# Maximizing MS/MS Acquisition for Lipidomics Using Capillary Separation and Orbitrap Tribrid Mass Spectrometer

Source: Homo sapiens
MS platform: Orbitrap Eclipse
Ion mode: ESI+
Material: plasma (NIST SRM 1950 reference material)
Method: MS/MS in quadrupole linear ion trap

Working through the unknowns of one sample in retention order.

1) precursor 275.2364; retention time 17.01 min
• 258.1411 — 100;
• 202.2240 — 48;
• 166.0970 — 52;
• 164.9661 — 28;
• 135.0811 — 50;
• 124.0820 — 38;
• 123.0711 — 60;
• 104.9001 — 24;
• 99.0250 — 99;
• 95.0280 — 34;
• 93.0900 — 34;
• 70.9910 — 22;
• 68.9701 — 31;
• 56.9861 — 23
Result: Formula: undetermined. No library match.

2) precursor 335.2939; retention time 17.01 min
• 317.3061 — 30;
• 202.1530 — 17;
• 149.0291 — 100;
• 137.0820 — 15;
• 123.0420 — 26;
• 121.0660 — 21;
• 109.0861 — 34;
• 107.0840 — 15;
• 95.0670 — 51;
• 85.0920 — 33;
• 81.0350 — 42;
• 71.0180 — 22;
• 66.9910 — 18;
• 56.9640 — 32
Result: Formula: undetermined. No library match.

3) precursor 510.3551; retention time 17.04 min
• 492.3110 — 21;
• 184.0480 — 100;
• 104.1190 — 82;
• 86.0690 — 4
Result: Ion formula probably C25H53NO7P+.

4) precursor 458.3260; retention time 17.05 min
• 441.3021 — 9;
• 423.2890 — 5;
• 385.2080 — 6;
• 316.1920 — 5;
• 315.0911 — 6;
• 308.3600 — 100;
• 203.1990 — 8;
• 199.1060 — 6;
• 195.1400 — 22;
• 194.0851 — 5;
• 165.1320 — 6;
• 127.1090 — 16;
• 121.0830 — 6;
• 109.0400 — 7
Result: Ion formula probably C28H44NO4+. Much of the strong signal is not assigned to this ion.

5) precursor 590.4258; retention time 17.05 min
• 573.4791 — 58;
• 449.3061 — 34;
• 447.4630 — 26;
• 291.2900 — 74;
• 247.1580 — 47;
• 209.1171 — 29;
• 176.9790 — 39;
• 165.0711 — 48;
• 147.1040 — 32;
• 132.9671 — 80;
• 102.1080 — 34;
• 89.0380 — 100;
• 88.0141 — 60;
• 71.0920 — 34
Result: Formula: undetermined. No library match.

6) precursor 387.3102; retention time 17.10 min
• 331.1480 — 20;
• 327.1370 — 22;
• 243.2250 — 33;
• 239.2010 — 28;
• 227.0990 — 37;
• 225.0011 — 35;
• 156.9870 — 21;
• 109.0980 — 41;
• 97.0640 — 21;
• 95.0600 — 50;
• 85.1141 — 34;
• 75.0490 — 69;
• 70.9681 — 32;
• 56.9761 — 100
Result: Formula: undetermined. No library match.

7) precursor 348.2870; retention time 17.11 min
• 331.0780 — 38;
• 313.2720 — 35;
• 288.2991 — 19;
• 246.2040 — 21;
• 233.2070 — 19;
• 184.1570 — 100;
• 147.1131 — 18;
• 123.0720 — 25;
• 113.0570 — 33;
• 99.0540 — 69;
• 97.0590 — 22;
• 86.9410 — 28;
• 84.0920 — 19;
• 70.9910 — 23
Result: Ion formula probably C20H39NNaO2+. Another ion of the same compound would help confirm this.

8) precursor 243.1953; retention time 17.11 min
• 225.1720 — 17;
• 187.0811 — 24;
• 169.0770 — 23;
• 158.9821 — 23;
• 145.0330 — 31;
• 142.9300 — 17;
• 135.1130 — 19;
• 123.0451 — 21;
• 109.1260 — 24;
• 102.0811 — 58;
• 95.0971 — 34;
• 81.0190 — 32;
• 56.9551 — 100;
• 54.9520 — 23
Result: Formula: undetermined. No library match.

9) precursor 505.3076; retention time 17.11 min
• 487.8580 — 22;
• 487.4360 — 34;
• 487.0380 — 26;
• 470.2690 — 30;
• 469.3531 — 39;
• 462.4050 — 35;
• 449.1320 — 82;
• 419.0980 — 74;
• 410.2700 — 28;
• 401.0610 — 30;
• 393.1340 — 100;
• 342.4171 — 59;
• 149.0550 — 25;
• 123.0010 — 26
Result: Precursor loses H2O + NH3 to 470.2690. Formula: undetermined. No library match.

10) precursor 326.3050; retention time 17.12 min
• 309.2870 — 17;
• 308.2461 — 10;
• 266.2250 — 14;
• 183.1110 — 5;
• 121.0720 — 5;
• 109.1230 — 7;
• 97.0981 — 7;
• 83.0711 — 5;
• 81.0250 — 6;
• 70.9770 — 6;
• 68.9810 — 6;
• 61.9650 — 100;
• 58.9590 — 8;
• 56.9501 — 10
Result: Ion formula probably C20H40NO2+. Much of the strong signal is not assigned to this ion.

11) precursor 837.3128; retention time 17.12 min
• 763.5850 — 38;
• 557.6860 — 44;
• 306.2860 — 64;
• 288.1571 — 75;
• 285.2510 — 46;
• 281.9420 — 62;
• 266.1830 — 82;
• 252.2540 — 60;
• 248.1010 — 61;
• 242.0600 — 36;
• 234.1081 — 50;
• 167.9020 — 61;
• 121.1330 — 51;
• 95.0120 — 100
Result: Formula: undetermined. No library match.

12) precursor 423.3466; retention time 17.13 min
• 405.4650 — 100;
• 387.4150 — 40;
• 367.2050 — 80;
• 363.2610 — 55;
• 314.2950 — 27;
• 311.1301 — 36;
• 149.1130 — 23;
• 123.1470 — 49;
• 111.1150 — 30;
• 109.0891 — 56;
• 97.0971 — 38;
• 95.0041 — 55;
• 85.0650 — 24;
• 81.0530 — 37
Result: Formula: undetermined. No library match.

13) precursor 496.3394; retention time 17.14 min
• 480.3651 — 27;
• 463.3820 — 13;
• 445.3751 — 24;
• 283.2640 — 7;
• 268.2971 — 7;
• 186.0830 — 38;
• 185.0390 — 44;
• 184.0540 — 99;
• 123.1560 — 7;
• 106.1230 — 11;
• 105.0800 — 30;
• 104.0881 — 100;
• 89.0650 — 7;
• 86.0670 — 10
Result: Composition C24H51NO7P+; not identified further. A better scan would help confirm this. Much of the strong signal is not assigned to this ion.

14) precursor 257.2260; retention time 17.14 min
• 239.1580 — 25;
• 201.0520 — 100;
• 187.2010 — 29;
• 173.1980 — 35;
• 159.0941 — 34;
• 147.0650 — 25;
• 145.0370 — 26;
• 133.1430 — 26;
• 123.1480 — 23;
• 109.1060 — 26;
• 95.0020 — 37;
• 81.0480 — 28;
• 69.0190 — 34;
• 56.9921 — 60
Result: Formula: undetermined. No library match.

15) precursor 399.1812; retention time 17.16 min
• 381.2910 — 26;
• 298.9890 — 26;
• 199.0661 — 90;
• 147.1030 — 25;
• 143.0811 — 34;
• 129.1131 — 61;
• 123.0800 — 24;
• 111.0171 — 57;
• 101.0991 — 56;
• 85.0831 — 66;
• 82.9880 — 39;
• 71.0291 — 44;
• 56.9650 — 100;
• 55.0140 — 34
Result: Formula: undetermined. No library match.

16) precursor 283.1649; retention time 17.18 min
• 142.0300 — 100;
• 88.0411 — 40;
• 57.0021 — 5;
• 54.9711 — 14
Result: Ion formula probably C14H23N2O4+. A better scan would help confirm this.

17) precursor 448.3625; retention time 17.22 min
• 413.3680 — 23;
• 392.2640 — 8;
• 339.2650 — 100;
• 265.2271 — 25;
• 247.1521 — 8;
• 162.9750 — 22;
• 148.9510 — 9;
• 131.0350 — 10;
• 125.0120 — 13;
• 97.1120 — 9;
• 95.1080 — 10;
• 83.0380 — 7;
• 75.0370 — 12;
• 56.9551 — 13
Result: Ion formula probably C24H50NO6+. A better scan would help confirm this. Much of the strong signal is not assigned to this ion.

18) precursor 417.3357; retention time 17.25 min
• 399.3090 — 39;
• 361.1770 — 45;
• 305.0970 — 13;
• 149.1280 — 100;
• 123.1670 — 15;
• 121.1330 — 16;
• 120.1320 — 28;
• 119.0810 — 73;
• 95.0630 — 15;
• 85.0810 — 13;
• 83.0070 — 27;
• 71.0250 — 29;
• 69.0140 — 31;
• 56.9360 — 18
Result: Ion formula probably C27H45O3+. Much of the strong signal is not assigned to this ion.

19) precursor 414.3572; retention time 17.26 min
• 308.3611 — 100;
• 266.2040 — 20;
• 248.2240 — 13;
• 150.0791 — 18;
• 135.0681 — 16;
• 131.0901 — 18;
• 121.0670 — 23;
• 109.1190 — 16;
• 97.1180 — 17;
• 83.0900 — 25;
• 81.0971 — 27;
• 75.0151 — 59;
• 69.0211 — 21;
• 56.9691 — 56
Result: Ion formula probably C24H48NO4+. Much of the strong signal is not assigned to this ion.

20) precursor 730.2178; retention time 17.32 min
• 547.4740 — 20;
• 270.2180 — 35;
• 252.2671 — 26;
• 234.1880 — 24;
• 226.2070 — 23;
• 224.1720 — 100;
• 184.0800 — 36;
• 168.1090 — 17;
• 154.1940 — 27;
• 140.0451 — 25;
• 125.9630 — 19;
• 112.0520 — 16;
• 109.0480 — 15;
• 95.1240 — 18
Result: Formula: undetermined. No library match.

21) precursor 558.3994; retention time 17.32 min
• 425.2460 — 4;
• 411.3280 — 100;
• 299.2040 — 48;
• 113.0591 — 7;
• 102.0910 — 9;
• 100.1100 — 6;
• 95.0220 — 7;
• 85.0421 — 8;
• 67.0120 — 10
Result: Formula: undetermined. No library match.

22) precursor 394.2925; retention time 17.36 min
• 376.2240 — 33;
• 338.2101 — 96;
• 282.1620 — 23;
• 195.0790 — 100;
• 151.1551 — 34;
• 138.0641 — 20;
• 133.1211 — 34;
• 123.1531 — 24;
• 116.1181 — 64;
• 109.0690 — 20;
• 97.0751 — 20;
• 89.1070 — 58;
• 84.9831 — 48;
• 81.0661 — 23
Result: Formula: undetermined. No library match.

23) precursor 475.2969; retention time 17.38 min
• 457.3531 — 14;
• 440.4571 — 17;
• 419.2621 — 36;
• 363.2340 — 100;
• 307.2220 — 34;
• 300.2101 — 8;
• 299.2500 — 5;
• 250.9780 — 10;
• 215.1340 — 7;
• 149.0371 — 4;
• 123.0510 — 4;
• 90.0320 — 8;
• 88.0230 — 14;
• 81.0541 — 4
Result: Composition C28H44O4P+; not identified further. A better scan would help confirm this.

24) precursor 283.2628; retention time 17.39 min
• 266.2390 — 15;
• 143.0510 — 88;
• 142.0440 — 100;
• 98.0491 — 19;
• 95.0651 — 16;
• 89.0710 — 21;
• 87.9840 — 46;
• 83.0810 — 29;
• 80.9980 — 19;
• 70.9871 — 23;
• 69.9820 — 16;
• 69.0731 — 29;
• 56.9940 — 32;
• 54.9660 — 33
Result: Formula: undetermined. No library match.

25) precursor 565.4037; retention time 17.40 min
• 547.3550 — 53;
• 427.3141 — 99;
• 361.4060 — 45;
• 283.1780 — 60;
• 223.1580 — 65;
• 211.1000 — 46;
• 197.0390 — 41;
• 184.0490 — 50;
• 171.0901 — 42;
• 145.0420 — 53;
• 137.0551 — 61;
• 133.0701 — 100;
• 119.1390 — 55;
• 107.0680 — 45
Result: Formula: undetermined. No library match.

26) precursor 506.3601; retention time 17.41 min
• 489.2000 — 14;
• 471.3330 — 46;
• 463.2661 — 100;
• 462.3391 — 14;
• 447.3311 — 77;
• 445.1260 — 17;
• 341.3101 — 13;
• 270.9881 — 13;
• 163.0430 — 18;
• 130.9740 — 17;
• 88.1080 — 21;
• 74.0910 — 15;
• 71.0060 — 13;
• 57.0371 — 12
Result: Ion formula probably C26H53NO6P+. A better scan would help confirm this.

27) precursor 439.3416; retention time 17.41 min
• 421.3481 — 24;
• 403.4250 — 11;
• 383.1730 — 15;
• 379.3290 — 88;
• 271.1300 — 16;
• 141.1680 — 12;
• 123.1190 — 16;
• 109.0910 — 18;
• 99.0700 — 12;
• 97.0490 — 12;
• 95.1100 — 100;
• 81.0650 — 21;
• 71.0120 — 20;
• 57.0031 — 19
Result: Formula: undetermined. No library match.

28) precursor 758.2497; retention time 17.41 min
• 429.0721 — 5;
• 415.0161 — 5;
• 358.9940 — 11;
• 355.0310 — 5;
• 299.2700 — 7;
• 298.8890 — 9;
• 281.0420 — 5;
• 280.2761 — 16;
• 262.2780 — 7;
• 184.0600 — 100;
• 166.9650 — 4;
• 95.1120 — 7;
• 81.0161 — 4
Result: Ion formula probably C33H44NO19+.
Annotated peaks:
- m/z 429.0721 C10H21O18+
- m/z 358.9940 C5H11O18+
- m/z 184.0600 C8H10NO4+

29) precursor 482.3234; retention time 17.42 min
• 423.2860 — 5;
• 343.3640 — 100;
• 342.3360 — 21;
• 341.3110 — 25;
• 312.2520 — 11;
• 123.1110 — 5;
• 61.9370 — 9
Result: Composition C23H49NO7P+; not identified further. A better scan would help confirm this.
